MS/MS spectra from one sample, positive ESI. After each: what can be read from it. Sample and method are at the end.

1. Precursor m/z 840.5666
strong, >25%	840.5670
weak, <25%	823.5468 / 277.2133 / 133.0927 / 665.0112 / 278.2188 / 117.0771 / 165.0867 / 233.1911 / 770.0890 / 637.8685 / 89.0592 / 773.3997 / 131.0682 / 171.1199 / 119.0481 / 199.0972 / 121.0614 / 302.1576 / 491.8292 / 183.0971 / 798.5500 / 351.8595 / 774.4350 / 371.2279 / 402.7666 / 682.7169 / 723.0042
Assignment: Ion formula probably C42H82NO15+. This spectrum alone may not be enough to confirm it. tR 492 s.

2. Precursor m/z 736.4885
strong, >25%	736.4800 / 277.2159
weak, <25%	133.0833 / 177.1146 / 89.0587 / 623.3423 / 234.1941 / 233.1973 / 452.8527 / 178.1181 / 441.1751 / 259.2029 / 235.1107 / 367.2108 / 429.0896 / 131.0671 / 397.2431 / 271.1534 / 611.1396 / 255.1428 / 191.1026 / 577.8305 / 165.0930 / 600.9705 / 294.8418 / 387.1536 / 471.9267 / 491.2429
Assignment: By mass alone: 89.0587 C4H9O2+. Often a marker: 89.0587 (polyethylene glycol unit); isomers are possible. Formula: undetermined. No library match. tR 495 s.

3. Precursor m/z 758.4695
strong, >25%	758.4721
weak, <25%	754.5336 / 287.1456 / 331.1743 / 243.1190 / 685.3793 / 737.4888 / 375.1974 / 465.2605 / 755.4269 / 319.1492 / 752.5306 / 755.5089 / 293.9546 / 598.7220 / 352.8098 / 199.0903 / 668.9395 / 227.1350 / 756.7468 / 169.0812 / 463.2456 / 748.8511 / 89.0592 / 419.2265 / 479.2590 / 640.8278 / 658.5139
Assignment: By mass alone: 89.0592 C4H9O2+. Often a marker: 89.0592 (polyethylene glycol unit); isomers are possible. Formula: undetermined. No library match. tR 472 s.

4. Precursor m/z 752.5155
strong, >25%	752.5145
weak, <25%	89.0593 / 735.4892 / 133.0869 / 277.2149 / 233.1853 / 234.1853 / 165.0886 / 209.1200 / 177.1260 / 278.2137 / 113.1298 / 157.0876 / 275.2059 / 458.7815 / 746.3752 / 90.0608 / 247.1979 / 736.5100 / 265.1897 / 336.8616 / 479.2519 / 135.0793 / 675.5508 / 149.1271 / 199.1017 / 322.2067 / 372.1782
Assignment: Ion formula probably C38H74NO13+. tR 485 s.
Assigned peaks: 89.0593 C4H9O2+; 133.0869 C6H13O3+; 135.0793 C9H11O+; 177.1260 C12H17O+; 234.1853 C15H24NO+; 277.2149 C18H29O2+; 372.1782 C21H26NO5+; 735.4892 C38H71O13+ (NH3 lost); 752.5145 C38H74NO13+ precursor

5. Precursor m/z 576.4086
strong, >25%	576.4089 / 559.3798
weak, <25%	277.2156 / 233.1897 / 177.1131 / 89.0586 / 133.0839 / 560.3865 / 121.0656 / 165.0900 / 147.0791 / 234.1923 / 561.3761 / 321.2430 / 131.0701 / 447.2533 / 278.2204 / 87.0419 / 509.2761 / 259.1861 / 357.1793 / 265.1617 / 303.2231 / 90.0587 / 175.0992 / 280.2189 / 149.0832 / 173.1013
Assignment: [M+NH4]+ of C30H54O9; best candidate, uncertain: Anapoe-X-114, CC(C)(C)CC(C)(C)c1ccc(OCCOCCOCCOCCOCCOCCOCCOCCO)cc1. Class: Benzene and substituted derivatives. tR 480 s.
Assigned peaks: 89.0586 C4H9O2+; 121.0656 C8H9O+; 131.0701 C6H11O3+; 133.0839 C6H13O3+; 147.0791 C10H11O+; 265.1617 C12H25O6+; 277.2156 C18H29O2+; 447.2533 C22H39O9+; 559.3798 C30H55O9+ (NH3 lost); 576.4089 C30H58NO9+ precursor
Candidates for C30H54O9 [M+NH4]+, with the chance of each: Anapoe-X-114, CC(C)(C)CC(C)(C)c1ccc(OCCOCCOCCOCCOCCOCCOCCOCCO)cc1: 0.56; CCCCCCCCc1ccc(OCCOCCOCCOCCOCCOCCOCCOCCO)cc1: 0.04; something else: 0.40

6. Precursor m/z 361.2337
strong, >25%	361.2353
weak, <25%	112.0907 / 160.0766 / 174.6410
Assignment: Ion formula probably C20H34NaO4+. Another ion of the same compound would help confirm this. tR 467 s.

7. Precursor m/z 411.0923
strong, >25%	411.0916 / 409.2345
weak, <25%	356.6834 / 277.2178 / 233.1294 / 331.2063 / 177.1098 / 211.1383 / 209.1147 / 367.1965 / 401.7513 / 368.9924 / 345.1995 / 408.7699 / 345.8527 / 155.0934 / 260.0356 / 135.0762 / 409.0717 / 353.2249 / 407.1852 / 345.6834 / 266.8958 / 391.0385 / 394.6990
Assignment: Ion formula probably C20H15F3N2NaO3+. Another ion of the same compound would help confirm this. tR 480 s.

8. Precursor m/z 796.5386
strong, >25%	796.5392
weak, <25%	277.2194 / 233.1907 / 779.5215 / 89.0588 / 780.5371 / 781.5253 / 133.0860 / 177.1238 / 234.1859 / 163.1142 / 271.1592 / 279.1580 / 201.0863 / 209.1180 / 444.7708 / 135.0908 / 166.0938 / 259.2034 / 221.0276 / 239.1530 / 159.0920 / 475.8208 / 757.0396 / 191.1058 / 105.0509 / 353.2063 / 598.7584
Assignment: Ion formula probably C40H78NO14+. This scan alone may not settle the call. tR 493 s.

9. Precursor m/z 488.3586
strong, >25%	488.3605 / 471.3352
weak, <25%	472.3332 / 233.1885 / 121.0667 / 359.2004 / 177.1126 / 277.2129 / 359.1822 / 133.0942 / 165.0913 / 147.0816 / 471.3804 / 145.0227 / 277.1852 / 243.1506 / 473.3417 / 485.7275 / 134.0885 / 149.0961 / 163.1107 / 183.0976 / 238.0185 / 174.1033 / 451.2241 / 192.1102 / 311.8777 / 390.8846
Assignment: Ion formula C26H50NO7+; adduct and structure open. This scan alone may not settle the call. tR 489 s.

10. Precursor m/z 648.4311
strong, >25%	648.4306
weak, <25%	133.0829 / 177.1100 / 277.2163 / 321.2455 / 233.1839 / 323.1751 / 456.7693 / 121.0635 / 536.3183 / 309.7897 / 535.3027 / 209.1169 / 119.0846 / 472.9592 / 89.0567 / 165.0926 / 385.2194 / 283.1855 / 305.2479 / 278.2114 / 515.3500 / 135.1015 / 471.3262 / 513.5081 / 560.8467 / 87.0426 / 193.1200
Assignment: Ion formula probably C33H62NO11+. This spectrum alone may not be enough to confirm it. tR 499 s.
Assigned peaks: 87.0426 C4H7O2+; 119.0846 C9H11+; 121.0635 C8H9O+; 135.1015 C6H15O3+; 193.1200 C12H17O2+; 209.1169 C12H17O3+; 277.2163 C18H29O2+; 278.2114 C17H28NO2+; 305.2479 C20H33O2+; 323.1751 C25H23+; 385.2194 C20H33O7+; 471.3262 C26H47O7+; 648.4306 C33H62NO11+ precursor

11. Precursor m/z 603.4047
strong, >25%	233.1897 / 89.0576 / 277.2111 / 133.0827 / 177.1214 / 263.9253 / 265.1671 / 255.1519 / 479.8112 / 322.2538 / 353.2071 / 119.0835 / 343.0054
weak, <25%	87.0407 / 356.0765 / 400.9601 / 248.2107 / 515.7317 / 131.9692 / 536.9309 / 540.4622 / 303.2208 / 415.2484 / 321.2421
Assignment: Ion formula probably C32H59O10+. This scan alone may not settle the call. Some main peaks are unassigned, so the spectrum may be mixed. tR 492 s.

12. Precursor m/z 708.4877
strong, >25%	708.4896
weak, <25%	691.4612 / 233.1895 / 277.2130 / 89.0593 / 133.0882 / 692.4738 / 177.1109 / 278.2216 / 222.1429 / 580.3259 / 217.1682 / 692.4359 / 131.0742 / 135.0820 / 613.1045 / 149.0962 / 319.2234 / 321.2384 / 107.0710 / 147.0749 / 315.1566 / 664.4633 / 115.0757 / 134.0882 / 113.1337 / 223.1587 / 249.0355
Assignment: Ion formula probably C36H70NO12+. tR 482 s.
Assigned peaks: 89.0593 C4H9O2+; 107.0710 C4H11O3+; 115.0757 C6H11O2+; 149.0962 C10H13O+; 277.2130 C18H29O2+; 315.1566 C19H23O4+; 319.2234 C20H31O3+; 321.2384 C20H33O3+; 580.3259 C27H50NO12+; 664.4633 C34H66NO11+ (C2H4O lost); 691.4612 C36H67O12+ (NH3 lost); 708.4896 C36H70NO12+ precursor
Candidates for C36H66O12 [M+NH4]+, with the chance of each: Octoxynol-11, CC(C)(C)CC(C)(C)c1ccc(OCCOCCOCCOCCOCCOCCOCCOCCOCCOCCOCCO)cc1: 0.13; CCCCCCCCc1ccc(OCCOCCOCCOCCOCCOCCOCCOCCOCCOCCOCCO)cc1: 0.07; something else: 0.80

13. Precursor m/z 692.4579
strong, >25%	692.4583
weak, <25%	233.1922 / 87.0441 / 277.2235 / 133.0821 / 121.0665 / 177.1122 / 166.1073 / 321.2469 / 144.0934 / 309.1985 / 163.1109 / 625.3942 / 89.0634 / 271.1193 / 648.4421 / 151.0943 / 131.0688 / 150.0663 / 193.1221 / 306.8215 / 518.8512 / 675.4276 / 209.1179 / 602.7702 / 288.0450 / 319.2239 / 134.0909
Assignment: Ion formula probably C36H67O12+. The selected precursor is its M+1 isotope peak. tR 497 s.

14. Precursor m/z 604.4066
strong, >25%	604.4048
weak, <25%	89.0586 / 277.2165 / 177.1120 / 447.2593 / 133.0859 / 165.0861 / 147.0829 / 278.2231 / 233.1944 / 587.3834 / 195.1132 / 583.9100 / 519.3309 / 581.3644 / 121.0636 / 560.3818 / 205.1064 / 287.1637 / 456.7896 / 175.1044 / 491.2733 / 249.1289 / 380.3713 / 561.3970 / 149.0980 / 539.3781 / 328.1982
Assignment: Ion formula probably C28H62NO10S+. This spectrum alone may not be enough to confirm it. tR 500 s.
Assigned peaks: 89.0586 C4H9O2+; 121.0636 C8H9O+; 133.0859 C6H13O3+; 147.0829 C7H15OS+; 149.0980 C7H17OS+; 205.1064 C9H17O5+; 328.1982 C13H30NO8+; 519.3309 C27H51O7S+ (CH11NO3 lost); 539.3781 C27H55O10+ (CH7NS lost); 587.3834 C28H59O10S+ (NH3 lost); 604.4048 C28H62NO10S+ precursor
Candidates for C28H58O10S [M+NH4]+, with the chance of each: CCCCCCCCCCCCCCCCOCCOCCOCCOCCOCCOCCOS(=O)(=O)O: 0.42; something else: 0.58

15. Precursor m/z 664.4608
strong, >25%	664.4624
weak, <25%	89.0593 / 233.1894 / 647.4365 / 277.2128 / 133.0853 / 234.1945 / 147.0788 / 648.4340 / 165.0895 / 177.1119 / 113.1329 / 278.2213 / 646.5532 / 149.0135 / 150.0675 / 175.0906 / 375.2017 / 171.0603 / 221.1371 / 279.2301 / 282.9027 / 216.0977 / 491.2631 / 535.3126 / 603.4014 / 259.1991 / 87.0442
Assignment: Ion formula probably C34H66NO11+. Another ion of the same compound would help confirm this. tR 487 s.
Assigned peaks: 87.0442 C4H7O2+; 89.0593 C4H9O2+; 113.1329 C8H17+; 133.0853 C6H13O3+; 147.0788 C10H11O+; 221.1371 C10H21O5+; 277.2128 C18H29O2+; 279.2301 C18H31O2+; 375.2017 C18H31O8+; 535.3126 C26H47O11+; 647.4365 C34H63O11+ (NH3 lost); 648.4340 C33H62NO11+ (CH4 lost); 664.4624 C34H66NO11+ precursor

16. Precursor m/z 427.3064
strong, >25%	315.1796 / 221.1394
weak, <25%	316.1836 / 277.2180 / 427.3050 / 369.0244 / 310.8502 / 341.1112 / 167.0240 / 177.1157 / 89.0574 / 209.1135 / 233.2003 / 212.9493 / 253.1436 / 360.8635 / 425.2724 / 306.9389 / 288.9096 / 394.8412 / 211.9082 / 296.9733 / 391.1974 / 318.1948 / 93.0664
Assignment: Ion formula C24H43O6+; adduct and structure open. This scan alone may not settle the call. tR 472 s.

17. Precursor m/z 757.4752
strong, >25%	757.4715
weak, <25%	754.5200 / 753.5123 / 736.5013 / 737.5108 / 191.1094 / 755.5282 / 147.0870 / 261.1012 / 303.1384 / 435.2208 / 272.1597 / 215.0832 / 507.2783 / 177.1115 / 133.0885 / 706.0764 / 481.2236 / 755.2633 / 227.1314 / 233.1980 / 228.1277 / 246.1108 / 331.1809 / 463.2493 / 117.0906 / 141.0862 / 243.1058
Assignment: Ion formula probably C38H70NaO13+. Another ion of the same compound would help confirm this. tR 481 s.

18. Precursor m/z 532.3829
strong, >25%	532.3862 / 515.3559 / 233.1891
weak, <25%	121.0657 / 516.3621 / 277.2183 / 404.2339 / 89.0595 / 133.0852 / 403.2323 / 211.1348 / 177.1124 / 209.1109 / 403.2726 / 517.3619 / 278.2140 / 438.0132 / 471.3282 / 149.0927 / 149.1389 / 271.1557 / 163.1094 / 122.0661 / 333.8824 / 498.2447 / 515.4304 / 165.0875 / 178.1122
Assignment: Likely CC(C)(C)CC(C)(C)c1ccc(OCCOCCOCCOCCOCCOCCOCCO)cc1 (C28H50O8, [M+NH4]+). Class: Benzene and substituted derivatives. tR 486 s.
Assigned peaks: 121.0657 C8H9O+; 403.2323 C20H35O8+ (piece *c1ccc(OCCOCCOCCOCCOCCOCCOCCO)cc1); 471.3282 C26H47O7+ (piece *OCCOCCOCCOCCOCCOCCOc1ccc(C(C)(C)CC(C)(C)C)cc1); 515.3559 C28H51O8+ (NH3 lost); 532.3862 C28H54NO8+ precursor
Candidates for C28H50O8 [M+NH4]+, with the chance of each: CC(C)(C)CC(C)(C)c1ccc(OCCOCCOCCOCCOCCOCCOCCO)cc1: 0.72; CCCCCC(C)(C)c1ccc(OCCOCCOCCOCCOCCOCCOCCO)cc1: 0.04; something else: 0.24

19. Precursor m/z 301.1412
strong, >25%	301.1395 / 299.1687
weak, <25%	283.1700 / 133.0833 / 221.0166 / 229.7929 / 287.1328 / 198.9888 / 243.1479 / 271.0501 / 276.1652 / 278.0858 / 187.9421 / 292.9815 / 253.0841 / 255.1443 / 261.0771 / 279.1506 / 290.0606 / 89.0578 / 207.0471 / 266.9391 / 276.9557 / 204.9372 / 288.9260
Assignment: Ion formula probably C16H22NaO4+. This scan alone may not settle the call. tR 471 s.

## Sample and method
Instrument: maXis 4G
Study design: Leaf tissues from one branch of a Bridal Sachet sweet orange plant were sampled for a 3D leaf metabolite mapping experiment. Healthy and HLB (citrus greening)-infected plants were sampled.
Run type: blank
Project: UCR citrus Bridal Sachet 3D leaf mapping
